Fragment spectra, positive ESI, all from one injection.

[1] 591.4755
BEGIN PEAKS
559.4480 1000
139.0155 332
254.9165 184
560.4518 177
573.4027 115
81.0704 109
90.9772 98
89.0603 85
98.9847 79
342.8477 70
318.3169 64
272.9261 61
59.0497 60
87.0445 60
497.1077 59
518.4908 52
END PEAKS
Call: Low-mass fragments fit 89.0603 C4H9O2+, 87.0445 C4H7O2+, 81.0704 C6H9+, 59.0497 C3H7O+. RT 2762 s.

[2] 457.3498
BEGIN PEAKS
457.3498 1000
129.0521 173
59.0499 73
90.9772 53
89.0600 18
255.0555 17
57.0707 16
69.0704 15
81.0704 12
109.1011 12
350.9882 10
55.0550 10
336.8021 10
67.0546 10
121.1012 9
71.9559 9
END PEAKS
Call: Low-mass fragments fit 121.1012 C9H13+, 109.1011 C8H13+, 89.0600 C4H9O2+, 81.0704 C6H9+, 69.0704 C5H9+, 67.0546 C5H7+. RT 2762 s.

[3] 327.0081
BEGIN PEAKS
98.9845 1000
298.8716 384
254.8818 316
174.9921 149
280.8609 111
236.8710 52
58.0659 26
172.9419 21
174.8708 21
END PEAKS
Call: Best ion formula, uncertain: C9H19Cl3O4P+. RT 2763 s.
Possible structures for C9H18Cl3O4P [M+H]+ (probability): Tris(1-chloro-2-propyl)phosphate, CC(CCl)OP(=O)(OC(C)CCl)OC(C)CCl: 22%; none of these: 78%

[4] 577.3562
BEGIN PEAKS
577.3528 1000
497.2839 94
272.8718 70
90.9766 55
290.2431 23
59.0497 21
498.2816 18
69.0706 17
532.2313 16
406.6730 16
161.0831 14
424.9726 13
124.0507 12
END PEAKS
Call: Low-mass fragments fit 161.0831 C8H9N4+, 124.0507 C5H6N3O+, 69.0706 C5H9+, 59.0497 C3H7O+. RT 2764 s.

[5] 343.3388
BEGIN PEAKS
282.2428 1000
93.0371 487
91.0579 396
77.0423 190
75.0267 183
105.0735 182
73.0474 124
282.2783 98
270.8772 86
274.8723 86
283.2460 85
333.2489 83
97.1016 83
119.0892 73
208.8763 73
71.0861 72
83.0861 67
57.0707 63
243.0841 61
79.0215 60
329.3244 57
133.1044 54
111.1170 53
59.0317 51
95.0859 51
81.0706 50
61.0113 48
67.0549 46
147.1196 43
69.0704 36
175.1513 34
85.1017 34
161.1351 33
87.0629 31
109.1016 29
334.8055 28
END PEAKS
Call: Low-mass fragments fit 111.1170 C8H15+, 97.1016 C7H13+, 95.0859 C7H11+, 83.0861 C6H11+, 81.0706 C6H9+, 71.0861 C5H11+. RT 2764 s.

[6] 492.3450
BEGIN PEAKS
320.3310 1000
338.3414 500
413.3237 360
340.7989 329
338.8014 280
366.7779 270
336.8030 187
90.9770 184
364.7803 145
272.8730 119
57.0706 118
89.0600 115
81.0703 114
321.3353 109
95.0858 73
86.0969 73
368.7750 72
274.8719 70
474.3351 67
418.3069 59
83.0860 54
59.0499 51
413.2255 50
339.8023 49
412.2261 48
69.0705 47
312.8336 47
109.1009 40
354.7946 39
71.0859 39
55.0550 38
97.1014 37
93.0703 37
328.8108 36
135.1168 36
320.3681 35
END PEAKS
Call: The ion is C25H51NO6P+. RT 2764 s.

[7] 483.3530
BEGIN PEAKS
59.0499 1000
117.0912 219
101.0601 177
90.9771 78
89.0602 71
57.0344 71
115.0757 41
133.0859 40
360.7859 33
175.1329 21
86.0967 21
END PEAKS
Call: [M+H]+ of C24H50O9; probably PPG (8), CC(O)COC(C)COC(C)COC(C)COC(C)COC(C)COC(C)COC(C)CO or a near isomer. RT 2765 s.
Possible structures for C24H50O9 [M+H]+ (probability): PPG (8), CC(O)COC(C)COC(C)COC(C)COC(C)COC(C)COC(C)COC(C)CO: 12%; CC(O)COC(C)COC(C)COC(C)COCC(C)OCC(C)OCC(C)OCC(C)O: 8%; none of these: 80%
Peak assignments: m/z 57.0344 C3H5O+; m/z 59.0499 C3H7O+; m/z 89.0602 C4H9O2+; m/z 101.0601 C5H9O2+; m/z 115.0757 C6H11O2+; m/z 117.0912 C6H13O2+

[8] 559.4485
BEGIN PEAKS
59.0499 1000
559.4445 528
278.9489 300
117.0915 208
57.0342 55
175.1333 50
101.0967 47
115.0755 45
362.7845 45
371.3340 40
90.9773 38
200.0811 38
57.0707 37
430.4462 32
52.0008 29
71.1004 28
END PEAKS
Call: Formula candidates: C32H64O5P+ 0.12. Low-mass fragments fit 117.0915 C6H13O2+, 57.0342 C3H5O+. RT 2765 s.

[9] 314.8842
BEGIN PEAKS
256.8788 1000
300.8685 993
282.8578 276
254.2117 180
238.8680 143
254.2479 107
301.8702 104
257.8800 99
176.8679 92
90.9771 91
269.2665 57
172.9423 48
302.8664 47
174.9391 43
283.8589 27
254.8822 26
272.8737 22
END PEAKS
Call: Reads as inorganic or metal-containing ion. RT 2766 s.

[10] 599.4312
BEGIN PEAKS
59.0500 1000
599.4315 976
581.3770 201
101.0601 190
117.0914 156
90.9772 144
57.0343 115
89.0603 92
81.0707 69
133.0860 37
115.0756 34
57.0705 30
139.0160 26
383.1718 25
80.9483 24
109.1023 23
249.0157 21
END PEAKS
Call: [M+Na]+ of C35H60O6; probably Daucosterol, CCC(CCC(C)C1CCC2C3CC=C4CC(OC5OC(CO)C(O)C(O)C5O)CCC4(C)C3CCC12C)C(C)C or a near isomer. RT 2768 s.
Possible structures for C35H60O6 [M+Na]+ (probability): Daucosterol, CCC(CCC(C)C1CCC2C3CC=C4CC(OC5OC(CO)C(O)C(O)C5O)CCC4(C)C3CCC12C)C(C)C: 71%; none of these: 29%
Peak assignments: m/z 57.0343 C3H5O+; m/z 59.0500 C3H7O+; m/z 81.0707 C6H9+; m/z 101.0601 C5H9O2+; m/z 117.0914 C6H13O2+; m/z 599.4315 precursor

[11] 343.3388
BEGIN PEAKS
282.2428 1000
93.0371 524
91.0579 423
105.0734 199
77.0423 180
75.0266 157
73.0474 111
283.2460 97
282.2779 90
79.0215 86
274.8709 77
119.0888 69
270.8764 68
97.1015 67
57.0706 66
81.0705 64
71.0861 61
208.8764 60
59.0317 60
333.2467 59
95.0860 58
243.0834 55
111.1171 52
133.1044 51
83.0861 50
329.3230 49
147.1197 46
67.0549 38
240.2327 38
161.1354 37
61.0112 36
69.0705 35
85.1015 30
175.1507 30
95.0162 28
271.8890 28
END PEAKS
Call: Low-mass fragments fit 111.1171 C8H15+, 97.1015 C7H13+, 95.0860 C7H11+, 81.0705 C6H9+, 71.0861 C5H11+, 57.0706 C4H9+. RT 2770 s.

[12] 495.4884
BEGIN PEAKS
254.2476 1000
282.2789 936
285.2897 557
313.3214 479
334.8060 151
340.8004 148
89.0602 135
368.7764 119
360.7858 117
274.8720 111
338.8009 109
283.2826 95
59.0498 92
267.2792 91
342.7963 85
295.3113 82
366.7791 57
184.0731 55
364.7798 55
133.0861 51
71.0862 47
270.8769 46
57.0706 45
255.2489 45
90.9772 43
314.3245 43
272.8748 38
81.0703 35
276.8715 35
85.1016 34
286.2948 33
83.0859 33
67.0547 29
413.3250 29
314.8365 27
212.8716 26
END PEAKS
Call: Ion C31H63N2O2+, likely [M+H]+ of C31H62N2O2; structure open. RT 2770 s.

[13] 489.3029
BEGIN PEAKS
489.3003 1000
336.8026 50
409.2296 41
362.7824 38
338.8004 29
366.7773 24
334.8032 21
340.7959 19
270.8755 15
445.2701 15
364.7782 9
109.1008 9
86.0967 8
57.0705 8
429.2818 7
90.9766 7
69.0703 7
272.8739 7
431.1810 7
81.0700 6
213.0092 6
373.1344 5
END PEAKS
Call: Low-mass fragments fit 86.0967 C5H12N+, 81.0700 C6H9+, 69.0703 C5H9+, 57.0705 C4H9+. Commonly read as 86.0967 (leucine or isoleucine immonium), though other structures fit. RT 2770 s.

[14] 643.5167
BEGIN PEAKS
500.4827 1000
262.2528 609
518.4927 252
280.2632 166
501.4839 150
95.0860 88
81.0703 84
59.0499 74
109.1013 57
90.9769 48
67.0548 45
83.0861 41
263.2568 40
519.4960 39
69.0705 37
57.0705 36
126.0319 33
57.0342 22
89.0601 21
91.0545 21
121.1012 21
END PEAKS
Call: Tentatively CCCCCCCCCC=CCCC=CC(O)C(COP(=O)(O)CCN)NC(=O)CCCCCCCCCCCCCCC or a related isomer (C36H71N2O5P, [M+H]+). RT 2770 s.

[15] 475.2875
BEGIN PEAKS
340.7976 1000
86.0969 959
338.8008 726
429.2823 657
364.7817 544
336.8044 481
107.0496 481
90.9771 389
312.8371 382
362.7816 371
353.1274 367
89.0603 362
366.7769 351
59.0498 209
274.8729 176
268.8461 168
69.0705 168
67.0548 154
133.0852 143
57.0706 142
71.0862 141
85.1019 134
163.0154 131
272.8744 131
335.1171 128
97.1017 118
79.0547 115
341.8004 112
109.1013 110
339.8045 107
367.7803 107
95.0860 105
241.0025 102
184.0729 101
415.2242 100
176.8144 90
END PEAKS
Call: Losses from the precursor: CH2O2 to 429.2823. Low-mass fragments fit 109.1013 C8H13+, 107.0496 C7H7O+, 97.1017 C7H13+, 95.0860 C7H11+, 89.0603 C4H9O2+, 86.0969 C5H12N+, 85.1019 C6H13+, 79.0547 C6H7+, 71.0862 C5H11+, 69.0705 C5H9+, 67.0548 C5H7+, 59.0498 C3H7O+. Commonly read as 89.0603 (polyethylene glycol unit), though other structures fit. RT 2772 s.

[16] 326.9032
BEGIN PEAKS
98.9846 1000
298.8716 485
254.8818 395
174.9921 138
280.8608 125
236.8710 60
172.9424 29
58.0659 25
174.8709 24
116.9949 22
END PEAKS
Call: Reads as inorganic or metal-containing ion. RT 2772 s.

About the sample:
Source: Vulcanidas insolatus
Instrument: Q Exactive
Preparation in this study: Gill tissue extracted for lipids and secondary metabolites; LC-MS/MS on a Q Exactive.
Run details: material: gill tissue
Study: Bathymodiolus comp
Tags: metabolomics
Repository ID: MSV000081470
